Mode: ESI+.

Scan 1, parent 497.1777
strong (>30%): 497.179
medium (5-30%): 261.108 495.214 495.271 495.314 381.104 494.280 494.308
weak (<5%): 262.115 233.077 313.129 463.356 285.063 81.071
Best ion formula, uncertain: C25H30NaO9+. Retention 290 s.

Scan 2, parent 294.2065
strong (>30%): 123.043 [C7H7O2+] 172.169 [C10H22NO+] 173.170
medium (5-30%): 125.099 294.209 [C17H28NO3+ (precursor)] 109.065 [C7H9O+] 109.097 107.086 [C8H11+] 121.103 286.058 177.162 [C13H21+] 275.200 277.213 181.088
Likely formula C17H27NO3 ([M+H]+, ion C17H28NO3+). Retention 292 s.
Ranked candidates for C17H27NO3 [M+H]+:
- N-[(3,4-dihydroxyphenyl)methyl]decanamide, CCCCCCCCCC(=O)NCc1ccc(O)c(O)c1 (20%)
- CCC(C)CCCCCC(=O)NCc1ccc(O)c(O)c1 (in silico) (3%)
- N-[(3,4-dihydroxyphenyl)methyl]-8-methylnonanamide, CC(C)CCCCCCC(=O)NCc1ccc(O)c(O)c1 (in silico) (3%)
- other (74%)

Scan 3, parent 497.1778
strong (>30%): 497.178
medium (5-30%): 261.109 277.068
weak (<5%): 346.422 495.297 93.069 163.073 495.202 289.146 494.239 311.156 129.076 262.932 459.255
Best ion formula, uncertain: C25H30NaO9+. Retention 292 s.

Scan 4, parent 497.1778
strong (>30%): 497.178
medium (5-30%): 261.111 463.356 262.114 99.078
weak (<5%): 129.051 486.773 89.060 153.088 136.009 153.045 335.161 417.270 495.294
Best ion formula, uncertain: C25H30NaO9+. Retention 292 s.

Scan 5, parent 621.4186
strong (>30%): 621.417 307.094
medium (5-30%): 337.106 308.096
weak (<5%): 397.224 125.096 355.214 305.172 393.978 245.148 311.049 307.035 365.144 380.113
Composition C30H62NaO11+; not identified further. This ion alone may not settle the call. Retention 293 s.

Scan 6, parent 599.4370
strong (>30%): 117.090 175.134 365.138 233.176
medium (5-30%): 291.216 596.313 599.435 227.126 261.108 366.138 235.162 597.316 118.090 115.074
Composition C30H63O11+; not identified further. Retention 294 s.

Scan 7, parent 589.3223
strong (>30%): 401.217 [C20H33O8+] 227.129 571.313 [C29H47O11+ (loss of H2O)] 553.302 [C29H45O10+ (loss of 2 H2O)] 415.235 397.222 [C21H33O7+]
medium (5-30%): 125.096 [C8H13O+] 245.138 [C12H21O5+] 213.117 189.112 [C9H17O4+] 402.219 383.206 [C20H31O7+] 157.088 153.093
Best ion formula, uncertain: C29H49O12+. Retention 294 s.

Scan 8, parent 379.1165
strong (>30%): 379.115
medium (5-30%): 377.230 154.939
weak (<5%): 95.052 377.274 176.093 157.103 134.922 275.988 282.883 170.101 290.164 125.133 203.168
Best ion formula, uncertain: C20H20NaO6+. This scan alone may not settle the call. Retention 294 s.

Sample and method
Organism or sample type: Homo sapiens
MS platform: maXis
Material: feces
Data set: Danone fermentation study
